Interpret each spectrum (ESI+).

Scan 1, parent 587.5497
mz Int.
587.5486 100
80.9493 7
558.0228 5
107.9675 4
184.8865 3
The ion is C36H72N2NaO2+. This ion alone may not settle the call. Observed at 9.7 min.

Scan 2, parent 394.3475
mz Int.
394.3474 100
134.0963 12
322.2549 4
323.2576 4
[M+H]+ of C28H43N; probably DODPA, CC(C)(C)CC(C)(C)c1ccc(Nc2ccc(C(C)(C)CC(C)(C)C)cc2)cc1 or a near isomer. Class: Benzene and substituted derivatives. This scan alone may not settle the call. Observed at 9.9 min.
Assigned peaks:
  m/z 134.0963 C9H12N+
  m/z 394.3474 C28H44N+ precursor
Candidates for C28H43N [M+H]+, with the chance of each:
  DODPA, CC(C)(C)CC(C)(C)c1ccc(Nc2ccc(C(C)(C)CC(C)(C)C)cc2)cc1, p=0.43
  CCCCCC(C)(C)c1ccc(Nc2ccc(C(C)(C)CCCCC)cc2)cc1, p=0.12
  CCC(C)(C)C(C)(C)c1ccc(Nc2ccc(C(C)(C)C(C)(C)CC)cc2)cc1, p=0.04
  CCCC(C)C(C)(C)c1ccc(Nc2ccc(C(C)(C)C(C)CCC)cc2)cc1, p=0.03
  not listed, p=0.38

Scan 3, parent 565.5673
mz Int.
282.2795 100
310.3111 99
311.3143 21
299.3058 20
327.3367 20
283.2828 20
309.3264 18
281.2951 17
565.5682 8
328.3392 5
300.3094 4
[M+H]+ of C36H72N2O2; probably N-[2-(hexadecanoylamino)ethyl]octadecanamide, CCCCCCCCCCCCCCCCCC(=O)NCCNC(=O)CCCCCCCCCCCCCCC or a near isomer. Class: Fatty Acyls. Observed at 9.8 min.
Assigned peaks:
  m/z 281.2951 C18H37N2+
  m/z 282.2795 C18H36NO+
  m/z 299.3058 C18H39N2O+
  m/z 309.3264 C20H41N2+
  m/z 310.3111 C20H40NO+
  m/z 327.3367 C20H43N2O+
  m/z 565.5682 C36H73N2O2+ precursor
Candidates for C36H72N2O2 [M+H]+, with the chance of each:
  N-[2-(hexadecanoylamino)ethyl]octadecanamide, CCCCCCCCCCCCCCCCCC(=O)NCCNC(=O)CCCCCCCCCCCCCCC, p=0.73
  not listed, p=0.27

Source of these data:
Source: Acinonyx jubatus
Mass spectrometer: maXis
Extract: 50% methanol
Treatment: beef-only diet
Material: feces
Method: C18 UHPLC, maXis Q-TOF, positive mode
Data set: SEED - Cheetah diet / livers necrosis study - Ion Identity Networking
